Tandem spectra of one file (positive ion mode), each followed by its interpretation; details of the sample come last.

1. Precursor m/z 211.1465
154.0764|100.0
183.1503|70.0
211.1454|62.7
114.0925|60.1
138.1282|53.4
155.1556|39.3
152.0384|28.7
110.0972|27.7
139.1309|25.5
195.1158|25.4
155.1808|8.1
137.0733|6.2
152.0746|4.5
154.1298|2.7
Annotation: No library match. No formula scored well. Mass differences fit CO to 183.1503. By mass alone: 110.0972 C7H12N+. It comes off at 108 s.

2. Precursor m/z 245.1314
120.0813|100.0 = C8H10N+
103.0541|81.2 = C8H7+
130.0606|44.8
153.0668|41.5 = C7H9N2O2+ loss of C7H8
154.0739|31.2 = C7H10N2O2+•
144.0815|23.5 = C10H10N+
154.0867|18.7 = C8H12NO2+ loss of C6H5N
106.0640|9.2 = C7H8N+
153.0935|4.7
144.1195|4.6
120.1231|4.6
Annotation: [M+H]+ of C14H16N2O2; a weak lead is cyclo(L-Phe-D-Pro), O=C1NC(Cc2ccccc2)C(=O)N2CCCC12 or something close to it. Confidence 0.56. It comes off at 122 s.
Candidates for C14H16N2O2 [M+H]+, with the chance of each: cyclo(L-Phe-D-Pro), O=C1NC(Cc2ccccc2)C(=O)N2CCCC12 56%; something else 44%

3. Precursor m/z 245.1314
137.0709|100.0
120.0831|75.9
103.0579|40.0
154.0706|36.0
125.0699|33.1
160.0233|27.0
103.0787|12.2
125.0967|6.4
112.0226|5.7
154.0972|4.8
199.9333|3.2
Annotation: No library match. Tentative formulas, best first: C11H21N2O2S+ 0.38. By mass alone: 125.0967 C8H13O+. It comes off at 123 s.

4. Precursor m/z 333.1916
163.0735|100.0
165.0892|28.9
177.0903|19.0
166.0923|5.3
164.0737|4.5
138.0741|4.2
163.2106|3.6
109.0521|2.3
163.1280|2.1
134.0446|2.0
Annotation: Likely formula C12H24N6O5 ([M+H]+, ion C12H25N6O5+). A better scan would help confirm this. Confidence 0.90. It comes off at 127 s.
Candidates for C12H24N6O5 [M+H]+, with the chance of each: COCN(COC)c1nc(NCO)nc(N(COC)COC)n1 38%; COCNc1nc(N(CO)COC)nc(N(COC)COC)n1 24%; something else 38%

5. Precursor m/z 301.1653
163.0737|100.0 = C8H9N3O+•
165.0881|31.6 = C6H9N6+
157.0638|12.8
195.0896|7.4
164.0881|6.3
182.1524|2.7
165.2126|2.2
165.1324|2.1
Annotation: Likely formula C11H20N6O4 ([M+H]+, ion C11H21N6O4+). A better scan would help confirm this. Confidence 0.83. It comes off at 128 s.
Candidates, with the chance of each: COCNc1nc(N(CO)COC)nc(N(CO)COC)n1 as [M+H-H2O]+ 15%; COCNc1nc(NC(C)=O)nc(N(COC)COC)n1 as [M+H]+ 6%; COCN(CO)c1nc(NCO)nc(N(COC)COC)n1 as [M+H-H2O]+ 5%; COCNc1nc(N(C)COC)nc(N(C=O)COC)n1 as [M+H]+ 3%; something else 71%

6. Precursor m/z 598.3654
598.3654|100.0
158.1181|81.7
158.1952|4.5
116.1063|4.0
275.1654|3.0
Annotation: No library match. Tentative formulas, best first: C28H58NO8P2+ 0.13. By mass alone: 158.1181 C8H16NO2+. It comes off at 132 s.

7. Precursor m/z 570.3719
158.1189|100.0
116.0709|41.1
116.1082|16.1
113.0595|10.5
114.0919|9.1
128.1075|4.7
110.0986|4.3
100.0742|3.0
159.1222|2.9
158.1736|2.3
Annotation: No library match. No formula scored well. By mass alone: 116.0709 C5H10NO2+, 114.0919 C6H12NO+. It comes off at 145 s.

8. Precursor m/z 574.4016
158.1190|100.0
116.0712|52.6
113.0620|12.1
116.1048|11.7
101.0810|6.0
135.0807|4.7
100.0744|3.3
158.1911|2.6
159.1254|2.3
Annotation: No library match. No formula scored well. By mass alone: 116.0712 C5H10NO2+, 101.0810 C3H9N4+. It comes off at 149 s.

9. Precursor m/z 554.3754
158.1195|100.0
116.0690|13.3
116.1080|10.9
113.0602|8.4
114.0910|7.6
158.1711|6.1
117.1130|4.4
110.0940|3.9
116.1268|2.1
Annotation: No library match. No formula scored well. By mass alone: 116.1080 C6H14NO+, 113.0602 C6H9O2+. It comes off at 152 s.

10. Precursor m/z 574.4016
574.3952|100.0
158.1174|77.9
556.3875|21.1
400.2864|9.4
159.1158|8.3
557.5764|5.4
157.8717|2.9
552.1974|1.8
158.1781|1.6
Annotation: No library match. Tentative formulas, best first: C36H52N3O3+ 0.21. Mass differences fit H2O to 556.3875. It comes off at 153 s.

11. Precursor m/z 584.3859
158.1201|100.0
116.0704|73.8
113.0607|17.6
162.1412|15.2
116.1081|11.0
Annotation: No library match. No formula scored well. By mass alone: 116.0704 C5H10NO2+, 113.0607 C6H9O2+. It comes off at 157 s.

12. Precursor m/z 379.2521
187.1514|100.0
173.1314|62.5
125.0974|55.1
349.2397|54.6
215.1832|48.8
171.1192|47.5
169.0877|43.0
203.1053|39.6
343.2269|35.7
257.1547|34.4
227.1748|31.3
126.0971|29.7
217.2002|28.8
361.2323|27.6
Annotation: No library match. No formula scored well. Mass differences fit CH2O to 349.2397. It comes off at 160 s.

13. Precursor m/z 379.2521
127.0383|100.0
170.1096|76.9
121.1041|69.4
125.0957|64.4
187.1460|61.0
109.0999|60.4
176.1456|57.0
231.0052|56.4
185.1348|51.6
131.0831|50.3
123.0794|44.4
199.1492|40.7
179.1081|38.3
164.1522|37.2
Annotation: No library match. No formula scored well. It comes off at 160 s.

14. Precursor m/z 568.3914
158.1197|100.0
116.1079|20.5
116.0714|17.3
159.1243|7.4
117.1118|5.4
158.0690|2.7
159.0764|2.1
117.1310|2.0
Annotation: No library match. No formula scored well. By mass alone: 116.1079 C6H14NO+, 116.0714 C5H10NO2+. It comes off at 161 s.

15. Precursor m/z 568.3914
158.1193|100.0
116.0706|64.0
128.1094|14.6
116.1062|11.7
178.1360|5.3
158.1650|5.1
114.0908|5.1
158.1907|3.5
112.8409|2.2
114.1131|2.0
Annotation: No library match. No formula scored well. By mass alone: 158.1650 C8H20N3+, 116.0706 C5H10NO2+. It comes off at 161 s.

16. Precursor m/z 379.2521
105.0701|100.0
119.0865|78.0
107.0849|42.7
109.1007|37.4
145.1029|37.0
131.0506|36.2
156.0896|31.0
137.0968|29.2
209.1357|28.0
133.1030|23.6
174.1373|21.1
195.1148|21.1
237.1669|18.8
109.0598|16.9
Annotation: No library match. No formula scored well. By mass alone: 137.0968 C9H13O+, 119.0865 C9H11+, 109.1007 C8H13+, 107.0849 C8H11+, 105.0701 C8H9+. It comes off at 161 s.

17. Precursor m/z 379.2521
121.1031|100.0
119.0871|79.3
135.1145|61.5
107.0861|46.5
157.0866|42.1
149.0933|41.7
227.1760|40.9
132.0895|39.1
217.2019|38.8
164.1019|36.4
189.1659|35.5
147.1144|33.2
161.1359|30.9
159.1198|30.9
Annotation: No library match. No formula scored well. By mass alone: 107.0861 C8H11+. It comes off at 162 s.

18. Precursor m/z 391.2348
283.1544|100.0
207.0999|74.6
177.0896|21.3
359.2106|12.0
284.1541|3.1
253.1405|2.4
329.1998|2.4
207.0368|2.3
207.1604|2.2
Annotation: Best structure, with high confidence: Hexa(methoxymethyl)melamine, COCN(COC)c1nc(N(COC)COC)nc(N(COC)COC)n1 (C15H30N6O6, [M+H]+). It comes off at 164 s.

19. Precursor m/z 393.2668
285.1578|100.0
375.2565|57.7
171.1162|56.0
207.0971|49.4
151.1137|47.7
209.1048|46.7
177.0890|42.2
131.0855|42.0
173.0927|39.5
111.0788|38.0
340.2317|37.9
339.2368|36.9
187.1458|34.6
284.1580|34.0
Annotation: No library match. No formula scored well. Mass differences fit H2O to 375.2565. By mass alone: 171.1162 C13H15+, 131.0855 C10H11+. It comes off at 168 s.

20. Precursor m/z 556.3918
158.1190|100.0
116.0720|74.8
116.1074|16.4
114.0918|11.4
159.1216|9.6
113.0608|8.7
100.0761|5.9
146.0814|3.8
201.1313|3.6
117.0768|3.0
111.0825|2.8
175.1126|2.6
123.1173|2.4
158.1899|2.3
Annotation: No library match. No formula scored well. By mass alone: 116.1074 C6H14NO+, 114.0918 C6H12NO+, 100.0761 C5H10NO+. It comes off at 172 s.

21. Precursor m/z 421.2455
207.1014|100.0 = C12H15O3+
177.0908|43.8 = C11H13O2+
283.1533|21.3
178.0890|10.3
253.1431|9.9
208.1003|3.7
284.1559|2.7
283.1062|2.6
329.1883|2.4
Annotation: Likely COCOCN(COC)c1nc(N(COC)COC)nc(N(COC)COC)n1 (C16H32N6O7, [M+H]+). Confidence 0.75. It comes off at 175 s.
Candidates for C16H32N6O7 [M+H]+, with the chance of each: COCOCN(COC)c1nc(N(COC)COC)nc(N(COC)COC)n1 75%; something else 25%

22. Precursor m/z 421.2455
283.1554|100.0
359.2087|50.5
207.1020|48.5 = C12H15O3+
177.0907|12.3 = C11H13O2+
253.1374|11.5
313.1622|8.5
329.1931|7.9 = C13H25N6O4+ loss of C3H8O3
389.2156|7.3 = C15H29N6O6+ loss of CH4O
360.2039|7.0
283.1123|4.7
313.1808|3.9
283.0894|3.6
319.2064|3.1
208.1058|2.5
Annotation: Likely COCOCN(COC)c1nc(N(COC)COC)nc(N(COC)COC)n1 (C16H32N6O7, [M+H]+). Likely class: Organonitrogen compounds. Confidence 0.73. It comes off at 176 s.
Candidates for C16H32N6O7 [M+H]+, with the chance of each: COCOCN(COC)c1nc(N(COC)COC)nc(N(COC)COC)n1 73%; something else 27%

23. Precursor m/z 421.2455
207.1010|100.0 = C12H15O3+
177.0902|55.8 = C11H13O2+
283.1546|24.5
208.1007|13.3
253.1438|9.6
329.1921|3.6
224.1179|3.5
284.1542|3.1
178.0617|2.2
223.1299|2.2
283.0997|2.1
207.2058|2.0
Annotation: Likely COCOCN(COC)c1nc(N(COC)COC)nc(N(COC)COC)n1 (C16H32N6O7, [M+H]+). Confidence 0.75. It comes off at 176 s.
Candidates for C16H32N6O7 [M+H]+, with the chance of each: COCOCN(COC)c1nc(N(COC)COC)nc(N(COC)COC)n1 75%; something else 25%

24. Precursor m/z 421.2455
283.1542|100.0
207.1004|59.0 = C12H15O3+
359.2057|36.8 = C14H27N6O5+ loss of C2H6O2
177.0889|14.3 = C7H9N6+
208.1003|12.5 = C14H12N2+•
178.0925|9.7
329.1988|7.4
389.2210|6.7
293.1818|5.0 = C11H25N4O5+
360.2121|4.2
330.1954|3.5
313.1733|3.3
327.9060|2.5
205.8961|2.3
Annotation: Likely COCOCN(COC)c1nc(N(COC)COC)nc(N(COC)COC)n1 (C16H32N6O7, [M+H]+). Likely class: Organonitrogen compounds. Confidence 0.73. It comes off at 177 s.
Candidates for C16H32N6O7 [M+H]+, with the chance of each: COCOCN(COC)c1nc(N(COC)COC)nc(N(COC)COC)n1 73%; something else 27%

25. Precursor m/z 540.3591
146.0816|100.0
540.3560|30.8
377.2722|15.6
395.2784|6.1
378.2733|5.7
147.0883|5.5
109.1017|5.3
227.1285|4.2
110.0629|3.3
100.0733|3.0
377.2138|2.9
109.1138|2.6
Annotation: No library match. No formula scored well. By mass alone: 146.0816 C6H12NO3+, 109.1017 C8H13+. It comes off at 186 s.

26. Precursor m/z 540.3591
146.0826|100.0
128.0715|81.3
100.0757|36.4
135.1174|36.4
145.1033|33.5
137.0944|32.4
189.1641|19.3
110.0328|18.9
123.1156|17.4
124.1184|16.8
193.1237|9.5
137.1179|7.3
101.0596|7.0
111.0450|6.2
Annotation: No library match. No formula scored well. By mass alone: 135.1174 C10H15+, 128.0715 C6H10NO2+, 111.0450 C6H7O2+. It comes off at 186 s.

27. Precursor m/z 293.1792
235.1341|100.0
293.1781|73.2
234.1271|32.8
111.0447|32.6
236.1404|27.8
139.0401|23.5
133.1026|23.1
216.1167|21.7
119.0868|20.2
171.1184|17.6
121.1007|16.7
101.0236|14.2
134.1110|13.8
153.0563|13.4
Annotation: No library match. Tentative formulas, best first: C14H29O4S+ 0.14. By mass alone: 121.1007 C9H13+. It comes off at 192 s.

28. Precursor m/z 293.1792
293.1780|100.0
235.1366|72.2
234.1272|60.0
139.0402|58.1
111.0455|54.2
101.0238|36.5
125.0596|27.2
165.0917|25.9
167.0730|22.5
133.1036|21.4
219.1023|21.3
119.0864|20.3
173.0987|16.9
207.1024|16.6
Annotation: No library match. No formula scored well. By mass alone: 119.0864 C9H11+. It comes off at 193 s.

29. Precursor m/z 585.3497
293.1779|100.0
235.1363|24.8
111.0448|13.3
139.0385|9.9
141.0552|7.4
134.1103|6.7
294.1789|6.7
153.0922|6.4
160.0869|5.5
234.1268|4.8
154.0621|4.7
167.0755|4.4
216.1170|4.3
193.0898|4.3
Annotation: Possibly a dimer of the ion at 293.1779. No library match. No formula scored well. By mass alone: 141.0552 C7H9O3+, 111.0448 C6H7O2+. It comes off at 193 s.

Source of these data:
Source: Salinispora mooreana
MS platform: 6520 Quadrupole Time-of-Flight LC/MS
Sample: time: day 7; extract: ethyl acetate; setting: isolation site: Palau; strain: CNS_237; medium: A1 medium
Title: Salinispora chemotyping project
Repository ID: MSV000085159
